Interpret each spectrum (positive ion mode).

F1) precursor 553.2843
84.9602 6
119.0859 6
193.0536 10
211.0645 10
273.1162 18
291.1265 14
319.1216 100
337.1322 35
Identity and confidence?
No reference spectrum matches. Candidate ion formulas, none certain: C30H41N4O4S+ (88% of fragment height). Fragments with one fitting formula: 119.0859 C9H11+. Elutes at 254 s.

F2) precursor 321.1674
83.0498 11 C5H7O+
84.9604 7
119.0855 6 C9H11+
120.0550 18
121.1015 13 C9H13+
133.0632 5 C7H10NaO+ loss of C9H16O4
147.0443 7 C9H7O2+ loss of C7H19NaO3
147.0780 32 C8H12NaO+ loss of C8H14O4
161.0938 100 C9H14NaO+ loss of C7H12O4
189.0891 4 C10H14NaO2+ loss of C6H12O3
201.0541 5
201.1260 5 C12H18NaO+ loss of C4H8O4
207.1004 5 C10H16NaO3+ loss of C6H10O2
223.0974 6 C12H15O4+ loss of C4H11NaO
229.1201 24 C13H18NaO2+ loss of C3H8O3
243.1355 11 C14H20NaO2+ loss of C2H6O3
244.1433 6
303.1269 20
303.1552 15
321.1670 14 C16H26NaO5+ precursor
Annotation?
Tentative composition C16H26NaO5+. Elutes at 257 s.
Possible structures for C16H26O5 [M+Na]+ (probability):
- COC1C(=O)CCC(C)(O)C1(O)C1(C)OC1CC=C(C)C (15%)
- other (85%)

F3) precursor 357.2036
107.0495 29 C7H7O+
123.0442 21 C7H7O2+
137.0598 27 C8H9O2+
145.0285 28 C9H5O2+
147.0443 14 C9H7O2+
148.0475 11
149.0491 5
161.0237 12 C9H5O3+ loss of C11H25NaO
163.0391 62 C9H7O3+ loss of C11H23NaO
177.0547 100 C10H9O3+ loss of C10H21NaO
193.0496 38 C10H9O4+ loss of C10H21Na
194.0534 7
195.0551 9
357.2037 30 C20H30NaO4+ precursor
Which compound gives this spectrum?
Tentative composition C20H30NaO4+. Elutes at 250 s.

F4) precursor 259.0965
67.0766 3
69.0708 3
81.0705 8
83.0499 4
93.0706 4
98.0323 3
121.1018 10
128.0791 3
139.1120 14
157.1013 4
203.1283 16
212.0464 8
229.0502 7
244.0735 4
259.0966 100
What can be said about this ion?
The ion is C15H15O4+. Elutes at 234 s.

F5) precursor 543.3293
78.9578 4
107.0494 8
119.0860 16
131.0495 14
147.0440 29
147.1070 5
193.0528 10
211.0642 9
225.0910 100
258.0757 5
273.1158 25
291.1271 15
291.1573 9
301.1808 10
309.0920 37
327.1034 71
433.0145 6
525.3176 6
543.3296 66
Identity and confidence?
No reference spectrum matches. No formula scored well. Fragments with one fitting formula: 119.0860 C9H11+, 107.0494 C7H7O+. Elutes at 253 s.

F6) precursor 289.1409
83.0497 4 C5H7O+
109.0653 3 C7H9O+ loss of C8H13NaO3
123.0419 4 C5H8NaO2+ loss of C10H14O2
136.0494 3
161.0938 2 C9H14NaO+ loss of C6H8O3
175.0729 2 C9H12NaO2+ loss of C6H10O2
189.0886 18 C10H14NaO2+ loss of C5H8O2
266.0187 3
271.1321 3 C15H20NaO3+ loss of H2O
289.1409 100 C15H22NaO4+ precursor
Annotation?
Tentative composition C15H22NaO4+. Elutes at 235 s.

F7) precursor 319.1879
64.9513 4
83.0498 11 C5H7O+
109.1019 5 C8H13+
133.0626 7 C7H10NaO+ loss of C10H18O3
191.1432 5 C13H19O+ loss of C4H9NaO3
204.8672 4
215.2052 5
259.1667 43 C15H24NaO2+ loss of C2H4O2
319.1894 100 C17H28NaO4+ precursor
Best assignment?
Tentative composition C17H28NaO4+. Elutes at 240 s.

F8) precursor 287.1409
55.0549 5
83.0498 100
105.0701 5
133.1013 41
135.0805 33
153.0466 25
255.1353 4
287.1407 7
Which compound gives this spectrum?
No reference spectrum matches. Candidate ion formulas, none certain: C14H24O4P+ (78% of fragment height). Top candidate: [M+H]+ of C14H23O4P. Under C14H24O4P+: fragment formulas: 135.0805 C9H11O+, 133.1013 C10H13+, 105.0701 C8H9+, 83.0498 C5H7O+, 55.0549 C4H7+. Elutes at 257 s.

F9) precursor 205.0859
81.0704 20 C6H9+ loss of C6H4O3
83.0497 31 C5H7O+ loss of C7H6O2
85.0291 19 C4H5O2+ loss of C8H8O
93.0704 18 C7H9+ loss of C5H4O3
95.0861 23
105.0701 14 C8H9+ loss of C4H4O3
107.0860 38 C8H11+ loss of C4H2O3
109.1014 29
119.0859 13 C9H11+ loss of C3H2O3
121.1014 27 C9H13+ loss of C3O3
123.1171 53
131.0858 25 C10H11+ loss of C2H2O3
135.1169 47
145.0649 22 C10H9O+ loss of C2H4O2
145.1010 15
147.0441 44 C9H7O2+ loss of C3H6O
147.1169 78
149.1328 55
159.0805 52 C11H11O+ loss of CH2O2
169.0645 29 C12H9O+ loss of 2 H2O
187.0753 84 C12H11O2+ loss of H2O
205.0860 100 C12H13O3+ precursor
What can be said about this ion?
Ion C12H13O3+, likely [M+H]+ of C12H12O3; structure open. Elutes at 240 s.

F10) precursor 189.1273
55.0187 13 C3H3O+ loss of C10H14
59.0499 8 C3H7O+ loss of C10H10
68.9978 20
105.0703 30 C8H9+ loss of C5H8O
107.0859 9 C8H11+ loss of C5H6O
119.0494 11 C8H7O+ loss of C5H10
119.0857 29 C9H11+ loss of C4H6O
121.0650 9 C8H9O+ loss of C5H8
131.0859 15 C10H11+ loss of C3H6O
133.0649 20 C9H9O+ loss of C4H8
133.1012 18 C10H13+ loss of C3H4O
143.0856 17 C11H11+ loss of C2H6O
145.1016 8 C11H13+ loss of C2H4O
147.0441 53
147.0804 30 C10H11O+ loss of C3H6
147.1168 15 C11H15+ loss of C2H2O
156.0933 9 C12H12+•
159.1170 8 C12H15+ loss of CH2O
161.1326 34 C12H17+ loss of CO
171.0439 11
171.1169 20 C13H15+ loss of H2O
189.1275 100 C13H17O+ precursor
Best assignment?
The ion is C13H17O+. Elutes at 226 s.

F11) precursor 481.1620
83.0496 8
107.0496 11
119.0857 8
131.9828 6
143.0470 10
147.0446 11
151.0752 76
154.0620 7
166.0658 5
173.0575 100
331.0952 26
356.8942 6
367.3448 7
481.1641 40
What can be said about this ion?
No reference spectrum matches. No formula scored well. Fragments with one fitting formula: 119.0857 C9H11+, 107.0496 C7H7O+, 83.0496 C5H7O+. Elutes at 251 s.

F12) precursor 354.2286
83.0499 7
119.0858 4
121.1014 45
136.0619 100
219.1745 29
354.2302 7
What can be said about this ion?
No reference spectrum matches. Candidate ion formulas, none certain: C20H28N5O+ (93% of fragment height). Top candidate: [M+H]+ of C20H27N5O. Under C20H28N5O+: peaks explained: 219.1745 C15H23O+, 136.0619 C5H6N5+, 121.1014 C9H13+, 119.0858 C9H11+, 83.0499 C5H7O+. Elutes at 248 s.

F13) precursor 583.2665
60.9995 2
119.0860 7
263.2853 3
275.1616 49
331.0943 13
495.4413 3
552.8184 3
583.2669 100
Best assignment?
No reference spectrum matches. Candidate ion formulas, none certain: C34H40NaO7+ (68% of fragment height). Fragments with one fitting formula: 119.0860 C9H11+. Elutes at 248 s.

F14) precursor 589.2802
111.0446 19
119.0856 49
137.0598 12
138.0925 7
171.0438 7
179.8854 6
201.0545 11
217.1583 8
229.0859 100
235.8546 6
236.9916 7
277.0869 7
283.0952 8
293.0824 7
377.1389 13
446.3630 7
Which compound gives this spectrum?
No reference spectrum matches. No formula scored well. Fragments with one fitting formula: 119.0856 C9H11+, 111.0446 C6H7O2+. Elutes at 226 s.

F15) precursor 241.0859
55.0813 2
107.0494 3 C7H7O+ loss of C8H6O2
123.0445 6 C7H7O2+ loss of C8H6O
131.0494 41 C9H7O+ loss of C6H6O2
147.0442 22 C9H7O2+ loss of C6H6O
150.1272 3
167.0853 5 C13H11+ loss of C2H2O3
195.0804 33 C14H11O+ loss of CH2O2
213.0910 6 C14H13O2+ loss of CO
223.0755 40 C15H11O2+ loss of H2O
226.0614 3
241.0859 100 C15H13O3+ precursor
Identity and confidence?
Tentatively Phenoxodiol, Oc1ccc(C2=Cc3ccc(O)cc3OC2)cc1 (C15H12O3, [M+H]+). Elutes at 251 s.
Possible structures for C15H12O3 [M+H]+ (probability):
- Phenoxodiol, Oc1ccc(C2=Cc3ccc(O)cc3OC2)cc1 (65%)
- 2-(4-hydroxyphenyl)-4H-chromen-7-ol, Oc1ccc(C2=CCc3ccc(O)cc3O2)cc1 (11%)
- 5-[3-(4-hydroxyphenyl)propa-1,2-dienyl]benzene-1,3-diol, Oc1ccc(C=C=Cc2cc(O)cc(O)c2)cc1 (5%)
- 4-(2H-chromen-3-yl)benzene-1,3-diol, Oc1ccc(C2=Cc3ccccc3OC2)c(O)c1 (4%)
- 2-(3-hydroxyphenyl)-2H-chromen-7-ol, Oc1cccc(C2C=Cc3ccc(O)cc3O2)c1 (3%)
- other (12%)

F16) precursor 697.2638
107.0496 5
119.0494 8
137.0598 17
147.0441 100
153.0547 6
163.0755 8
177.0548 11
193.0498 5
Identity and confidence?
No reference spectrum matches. Candidate ion formulas, none certain: C40H41O11+ (100% of fragment height). Top candidate: [M+H]+ of C40H40O11. Under C40H41O11+: fragments: 193.0498 C10H9O4+, 177.0548 C10H9O3+, 163.0755 C10H11O2+, 153.0547 C8H9O3+, 147.0441 C9H7O2+, 137.0598 C8H9O2+, 119.0494 C8H7O+, 107.0496 C7H7O+. Elutes at 257 s.

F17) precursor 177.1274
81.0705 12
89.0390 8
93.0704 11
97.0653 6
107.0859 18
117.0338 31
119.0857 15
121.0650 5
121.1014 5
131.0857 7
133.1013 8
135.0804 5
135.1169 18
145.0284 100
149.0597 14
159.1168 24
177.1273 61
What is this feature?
The ion is C12H17O+. Elutes at 253 s.

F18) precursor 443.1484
69.0202 5
131.0496 6 C9H7O+
144.0668 4
145.0281 8 C9H5O2+
147.0441 100 C9H7O2+
177.0550 59 C10H9O3+
193.8781 5
237.9576 5
255.1017 15 C16H15O3+ loss of C11H8O3
Which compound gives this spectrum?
Tentative composition C27H23O6+. Elutes at 240 s.

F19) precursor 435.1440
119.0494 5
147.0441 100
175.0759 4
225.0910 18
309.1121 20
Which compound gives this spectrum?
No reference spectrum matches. Candidate ion formulas, none certain: C25H23O7+ (96% of fragment height). Top candidate: [M+H]+ of C25H22O7. Under C25H23O7+: fragment formulas: 309.1121 C19H17O4+, 225.0910 C15H13O2+, 175.0759 C11H11O2+, 147.0441 C9H7O2+, 119.0494 C8H7O+. Elutes at 247 s.

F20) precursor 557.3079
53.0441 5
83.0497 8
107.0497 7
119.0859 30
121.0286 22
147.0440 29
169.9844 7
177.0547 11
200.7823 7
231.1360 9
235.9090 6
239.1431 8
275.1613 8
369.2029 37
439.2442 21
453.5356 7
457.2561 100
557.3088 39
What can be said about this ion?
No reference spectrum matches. Candidate ion formulas, none certain: C30H46NaO8+ (78% of fragment height); C27H45N2O10+ (81% of fragment height). Top candidate: [M+Na]+ of C30H46O8. Under C30H46NaO8+: fragments: 457.2561 C25H38NaO6+, 369.2029 C21H30NaO4+, 275.1613 C15H24NaO3+, 239.1431 C17H19O+, 231.1360 C13H20NaO2+, 177.0547 C10H9O3+, 147.0440 C9H7O2+, 121.0286 C7H5O2+, 119.0859 C9H11+, 107.0497 C7H7O+, 83.0497 C5H7O+. Elutes at 250 s.

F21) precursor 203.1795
69.0706 6 C5H9+ loss of C10H14
81.0705 24 C6H9+ loss of C9H14
91.0547 12 C7H7+ loss of C8H16
93.0704 11 C7H9+ loss of C8H14
95.0860 33 C7H11+ loss of C8H12
105.0703 29 C8H9+ loss of C7H14
107.0859 17 C8H11+ loss of C7H12
109.1016 25 C8H13+ loss of C7H10
119.0858 25 C9H11+ loss of C6H12
121.1014 11 C9H13+ loss of C6H10
123.1171 6 C9H15+ loss of C6H8
133.1013 28 C10H13+ loss of C5H10
143.0856 53
147.0805 29
147.1169 50 C11H15+ loss of C4H8
157.1012 29
161.0961 40
161.1325 19 C12H17+ loss of C3H6
175.1119 19
175.1481 9 C13H19+ loss of C2H4
185.1325 24
203.1796 100 C15H23+ precursor
Identity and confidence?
The ion is C15H23+. Elutes at 250 s.

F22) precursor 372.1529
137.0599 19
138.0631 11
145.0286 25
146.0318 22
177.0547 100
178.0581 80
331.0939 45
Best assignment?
Tentative composition C21H23O6+. What was isolated is the M+1 isotope of that ion. Elutes at 240 s.

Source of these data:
Species named by the depositors: Homo sapiens
Instrument: Q Exactive
Extract: methanol-water (1:1)
Method: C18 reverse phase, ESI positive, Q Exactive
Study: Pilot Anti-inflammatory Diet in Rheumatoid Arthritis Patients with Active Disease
